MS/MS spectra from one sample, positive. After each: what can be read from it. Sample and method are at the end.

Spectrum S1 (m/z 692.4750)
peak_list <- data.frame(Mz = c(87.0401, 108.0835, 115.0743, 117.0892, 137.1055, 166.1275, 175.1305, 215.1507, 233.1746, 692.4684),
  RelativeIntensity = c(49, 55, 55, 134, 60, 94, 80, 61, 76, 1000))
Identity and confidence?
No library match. No formula scored well. RT 9.1 min.

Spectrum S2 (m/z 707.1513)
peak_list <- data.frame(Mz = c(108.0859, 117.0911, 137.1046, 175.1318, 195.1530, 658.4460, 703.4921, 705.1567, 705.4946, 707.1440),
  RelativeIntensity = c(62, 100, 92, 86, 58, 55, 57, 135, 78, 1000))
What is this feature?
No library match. No formula scored well. Fragments with one fitting formula: 117.0911 C6H13O2+. RT 9.1 min.

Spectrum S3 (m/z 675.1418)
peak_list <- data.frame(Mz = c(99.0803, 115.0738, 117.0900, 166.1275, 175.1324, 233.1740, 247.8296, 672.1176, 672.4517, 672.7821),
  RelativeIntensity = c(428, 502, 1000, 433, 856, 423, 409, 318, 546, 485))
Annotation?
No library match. No formula scored well. Fragments with one fitting formula: 99.0803 C6H11O+. RT 9.4 min.

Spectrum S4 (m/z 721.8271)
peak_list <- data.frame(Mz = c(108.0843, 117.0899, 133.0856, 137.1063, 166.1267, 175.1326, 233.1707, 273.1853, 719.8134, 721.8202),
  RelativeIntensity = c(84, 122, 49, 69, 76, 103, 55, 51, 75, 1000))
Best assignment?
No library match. No formula scored well. Fragments with one fitting formula: 133.0856 C6H13O3+. Possible markers: 133.0856 (polyethylene glycol unit). RT 9.0 min.

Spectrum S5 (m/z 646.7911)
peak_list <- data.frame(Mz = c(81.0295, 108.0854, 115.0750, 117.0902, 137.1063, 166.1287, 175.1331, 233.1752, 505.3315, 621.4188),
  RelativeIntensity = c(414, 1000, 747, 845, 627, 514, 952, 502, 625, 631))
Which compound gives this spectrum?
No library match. No formula scored well. Fragments with one fitting formula: 115.0750 C6H11O2+. RT 9.4 min.

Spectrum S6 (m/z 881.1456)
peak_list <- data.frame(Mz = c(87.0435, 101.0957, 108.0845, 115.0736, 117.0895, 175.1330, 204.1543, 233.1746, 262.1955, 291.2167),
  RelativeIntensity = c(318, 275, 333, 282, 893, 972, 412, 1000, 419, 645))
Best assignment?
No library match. No formula scored well. Fragments with one fitting formula: 87.0435 C4H7O2+. RT 9.0 min.

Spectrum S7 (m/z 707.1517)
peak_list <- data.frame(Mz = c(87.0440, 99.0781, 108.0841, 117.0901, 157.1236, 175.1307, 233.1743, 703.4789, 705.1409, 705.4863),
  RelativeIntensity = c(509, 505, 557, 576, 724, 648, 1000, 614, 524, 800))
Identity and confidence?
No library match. No formula scored well. Fragments with one fitting formula: 87.0440 C4H7O2+. RT 9.1 min.

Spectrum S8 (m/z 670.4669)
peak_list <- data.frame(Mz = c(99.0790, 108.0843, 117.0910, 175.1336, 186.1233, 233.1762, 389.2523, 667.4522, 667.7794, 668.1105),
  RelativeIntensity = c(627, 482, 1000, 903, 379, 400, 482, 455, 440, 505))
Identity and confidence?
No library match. No formula scored well. Fragments with one fitting formula: 117.0910 C6H13O2+. RT 9.2 min.

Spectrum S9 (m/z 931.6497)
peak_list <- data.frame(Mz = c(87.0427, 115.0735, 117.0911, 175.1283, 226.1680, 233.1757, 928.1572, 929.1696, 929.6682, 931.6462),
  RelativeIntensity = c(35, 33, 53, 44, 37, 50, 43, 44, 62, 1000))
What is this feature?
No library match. No formula scored well. Fragments with one fitting formula: 117.0911 C6H13O2+. RT 9.1 min.

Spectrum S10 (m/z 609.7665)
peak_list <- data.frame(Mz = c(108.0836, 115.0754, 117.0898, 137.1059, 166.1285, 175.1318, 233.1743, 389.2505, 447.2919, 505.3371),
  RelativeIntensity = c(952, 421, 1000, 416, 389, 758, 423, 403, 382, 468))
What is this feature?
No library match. No formula scored well. Fragments with one fitting formula: 115.0754 C6H11O2+. RT 8.9 min.

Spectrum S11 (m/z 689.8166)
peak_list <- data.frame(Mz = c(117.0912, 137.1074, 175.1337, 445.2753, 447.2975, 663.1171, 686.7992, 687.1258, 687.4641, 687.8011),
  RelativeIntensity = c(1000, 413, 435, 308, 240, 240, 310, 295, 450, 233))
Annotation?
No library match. No formula scored well. Fragments with one fitting formula: 137.1074 C8H13N2+, 117.0912 C6H13O2+. RT 9.4 min.

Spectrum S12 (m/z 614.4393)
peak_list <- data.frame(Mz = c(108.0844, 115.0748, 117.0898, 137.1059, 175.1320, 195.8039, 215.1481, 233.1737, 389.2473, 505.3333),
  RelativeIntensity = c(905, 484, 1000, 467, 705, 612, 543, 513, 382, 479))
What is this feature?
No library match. No formula scored well. RT 9.2 min.

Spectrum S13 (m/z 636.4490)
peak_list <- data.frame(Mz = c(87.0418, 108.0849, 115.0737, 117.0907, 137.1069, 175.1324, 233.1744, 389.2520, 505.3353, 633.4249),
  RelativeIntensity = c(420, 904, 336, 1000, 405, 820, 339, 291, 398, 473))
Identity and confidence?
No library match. No formula scored well. Fragments with one fitting formula: 137.1069 C8H13N2+, 117.0907 C6H13O2+. RT 9.1 min.

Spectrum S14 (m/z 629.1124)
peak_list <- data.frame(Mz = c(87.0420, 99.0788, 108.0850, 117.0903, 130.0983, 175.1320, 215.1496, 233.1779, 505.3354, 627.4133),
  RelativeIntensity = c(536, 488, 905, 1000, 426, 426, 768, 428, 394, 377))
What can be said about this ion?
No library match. No formula scored well. RT 9.1 min.

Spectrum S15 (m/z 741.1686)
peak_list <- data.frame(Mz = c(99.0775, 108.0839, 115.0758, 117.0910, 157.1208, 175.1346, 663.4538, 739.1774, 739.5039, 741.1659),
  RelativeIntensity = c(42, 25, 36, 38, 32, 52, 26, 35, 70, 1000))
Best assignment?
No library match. No formula scored well. Fragments with one fitting formula: 117.0910 C6H13O2+, 115.0758 C6H11O2+. RT 9.3 min.

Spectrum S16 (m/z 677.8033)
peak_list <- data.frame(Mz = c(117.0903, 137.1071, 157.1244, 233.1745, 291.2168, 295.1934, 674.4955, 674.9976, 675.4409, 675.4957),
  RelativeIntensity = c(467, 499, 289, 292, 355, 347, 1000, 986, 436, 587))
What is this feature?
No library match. No formula scored well. Fragments with one fitting formula: 137.1071 C8H13N2+. RT 9.1 min.

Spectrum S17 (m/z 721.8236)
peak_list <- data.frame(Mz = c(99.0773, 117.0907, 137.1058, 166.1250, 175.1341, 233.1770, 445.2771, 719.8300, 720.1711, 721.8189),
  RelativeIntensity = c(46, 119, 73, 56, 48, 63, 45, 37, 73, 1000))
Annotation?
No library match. No formula scored well. Fragments with one fitting formula: 117.0907 C6H13O2+. RT 9.1 min.

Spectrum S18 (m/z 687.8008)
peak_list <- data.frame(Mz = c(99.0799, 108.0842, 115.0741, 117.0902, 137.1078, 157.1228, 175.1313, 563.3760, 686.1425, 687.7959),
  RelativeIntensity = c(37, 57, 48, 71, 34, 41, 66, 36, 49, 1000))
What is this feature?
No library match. No formula scored well. Fragments with one fitting formula: 157.1228 C9H17O2+, 137.1078 C8H13N2+. RT 8.9 min.

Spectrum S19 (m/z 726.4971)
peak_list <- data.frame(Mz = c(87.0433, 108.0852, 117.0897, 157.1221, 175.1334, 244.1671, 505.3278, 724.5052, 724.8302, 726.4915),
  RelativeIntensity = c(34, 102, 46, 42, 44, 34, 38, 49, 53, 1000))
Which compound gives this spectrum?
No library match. No formula scored well. Fragments with one fitting formula: 157.1221 C9H17O2+, 87.0433 C4H7O2+. RT 9.3 min.

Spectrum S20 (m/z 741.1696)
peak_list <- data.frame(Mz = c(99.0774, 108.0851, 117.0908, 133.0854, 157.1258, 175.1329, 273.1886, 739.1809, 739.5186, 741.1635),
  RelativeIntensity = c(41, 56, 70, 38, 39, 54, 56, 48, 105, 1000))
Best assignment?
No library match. No formula scored well. Fragments with one fitting formula: 117.0908 C6H13O2+. RT 9.2 min.

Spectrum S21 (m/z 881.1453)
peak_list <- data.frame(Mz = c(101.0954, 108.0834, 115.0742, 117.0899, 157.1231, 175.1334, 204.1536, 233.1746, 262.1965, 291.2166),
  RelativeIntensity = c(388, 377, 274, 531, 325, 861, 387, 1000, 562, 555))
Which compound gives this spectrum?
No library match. No formula scored well. RT 9.0 min.

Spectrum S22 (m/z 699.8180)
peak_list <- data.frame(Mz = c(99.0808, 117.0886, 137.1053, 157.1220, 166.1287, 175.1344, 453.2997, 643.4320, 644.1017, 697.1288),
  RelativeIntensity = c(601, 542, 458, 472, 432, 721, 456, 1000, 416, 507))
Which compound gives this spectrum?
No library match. No formula scored well. Fragments with one fitting formula: 157.1220 C9H17O2+, 99.0808 C6H11O+. RT 9.1 min.

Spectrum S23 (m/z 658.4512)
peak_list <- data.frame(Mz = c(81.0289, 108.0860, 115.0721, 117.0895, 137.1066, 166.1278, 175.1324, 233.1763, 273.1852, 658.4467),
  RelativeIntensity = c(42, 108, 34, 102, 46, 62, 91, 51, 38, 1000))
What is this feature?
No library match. No formula scored well. Fragments with one fitting formula: 137.1066 C8H13N2+. RT 9.0 min.

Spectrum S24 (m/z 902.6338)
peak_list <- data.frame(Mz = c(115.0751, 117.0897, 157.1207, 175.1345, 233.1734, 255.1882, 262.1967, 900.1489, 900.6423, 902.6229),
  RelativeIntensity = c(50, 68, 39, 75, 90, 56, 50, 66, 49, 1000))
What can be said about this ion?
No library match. No formula scored well. Fragments with one fitting formula: 115.0751 C6H11O2+. RT 8.9 min.

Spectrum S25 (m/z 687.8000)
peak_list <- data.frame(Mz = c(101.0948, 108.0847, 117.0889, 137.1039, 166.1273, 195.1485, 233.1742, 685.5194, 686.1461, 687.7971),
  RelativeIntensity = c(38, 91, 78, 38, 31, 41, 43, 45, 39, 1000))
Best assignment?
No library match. No formula scored well. RT 9.0 min.

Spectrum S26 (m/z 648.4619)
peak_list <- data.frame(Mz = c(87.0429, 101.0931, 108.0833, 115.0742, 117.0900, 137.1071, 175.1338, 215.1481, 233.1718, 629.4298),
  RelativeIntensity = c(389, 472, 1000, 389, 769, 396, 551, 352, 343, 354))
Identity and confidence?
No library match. No formula scored well. Fragments with one fitting formula: 137.1071 C8H13N2+. RT 9.2 min.

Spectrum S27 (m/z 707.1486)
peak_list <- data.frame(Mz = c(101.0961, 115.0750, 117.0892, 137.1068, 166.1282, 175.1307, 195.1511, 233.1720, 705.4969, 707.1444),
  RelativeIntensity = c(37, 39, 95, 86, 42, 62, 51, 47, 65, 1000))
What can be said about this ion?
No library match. No formula scored well. Fragments with one fitting formula: 137.1068 C8H13N2+, 101.0961 C6H13O+. RT 9.1 min.

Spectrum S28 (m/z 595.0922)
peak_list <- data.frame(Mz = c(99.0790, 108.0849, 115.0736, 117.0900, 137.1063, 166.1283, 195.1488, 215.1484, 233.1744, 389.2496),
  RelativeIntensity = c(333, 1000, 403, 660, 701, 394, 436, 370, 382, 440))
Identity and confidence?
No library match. No formula scored well. RT 9.0 min.

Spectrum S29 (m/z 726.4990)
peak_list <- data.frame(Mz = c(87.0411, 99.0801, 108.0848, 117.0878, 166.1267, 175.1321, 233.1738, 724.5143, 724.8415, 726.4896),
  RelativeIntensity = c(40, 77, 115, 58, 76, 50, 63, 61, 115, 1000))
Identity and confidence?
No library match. No formula scored well. Fragments with one fitting formula: 99.0801 C6H11O+. RT 9.2 min.

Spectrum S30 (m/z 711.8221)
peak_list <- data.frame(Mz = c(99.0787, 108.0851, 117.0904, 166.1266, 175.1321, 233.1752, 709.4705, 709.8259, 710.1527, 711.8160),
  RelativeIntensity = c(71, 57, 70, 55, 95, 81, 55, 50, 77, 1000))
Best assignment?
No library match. No formula scored well. RT 9.3 min.

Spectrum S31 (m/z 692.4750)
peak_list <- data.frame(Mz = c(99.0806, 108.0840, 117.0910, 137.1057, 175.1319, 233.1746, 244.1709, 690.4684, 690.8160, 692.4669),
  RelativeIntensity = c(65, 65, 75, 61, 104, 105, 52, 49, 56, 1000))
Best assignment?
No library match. No formula scored well. Fragments with one fitting formula: 117.0910 C6H13O2+, 99.0806 C6H11O+. RT 9.1 min.

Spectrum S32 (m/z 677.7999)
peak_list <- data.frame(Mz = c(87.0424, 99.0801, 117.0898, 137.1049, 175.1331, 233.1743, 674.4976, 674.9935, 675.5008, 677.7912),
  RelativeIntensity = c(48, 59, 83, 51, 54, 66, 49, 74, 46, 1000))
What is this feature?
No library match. No formula scored well. Fragments with one fitting formula: 99.0801 C6H11O+. RT 9.2 min.

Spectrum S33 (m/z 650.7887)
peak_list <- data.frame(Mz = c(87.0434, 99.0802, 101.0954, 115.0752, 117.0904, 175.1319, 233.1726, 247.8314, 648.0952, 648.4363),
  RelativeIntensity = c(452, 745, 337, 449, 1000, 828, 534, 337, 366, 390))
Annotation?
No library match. No formula scored well. Fragments with one fitting formula: 115.0752 C6H11O2+, 99.0802 C6H11O+, 87.0434 C4H7O2+. RT 9.0 min.

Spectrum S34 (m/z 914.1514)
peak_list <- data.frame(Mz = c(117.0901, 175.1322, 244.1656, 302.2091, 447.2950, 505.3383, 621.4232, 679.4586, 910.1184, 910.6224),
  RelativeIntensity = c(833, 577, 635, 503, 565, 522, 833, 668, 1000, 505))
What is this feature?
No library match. No formula scored well. RT 8.9 min.
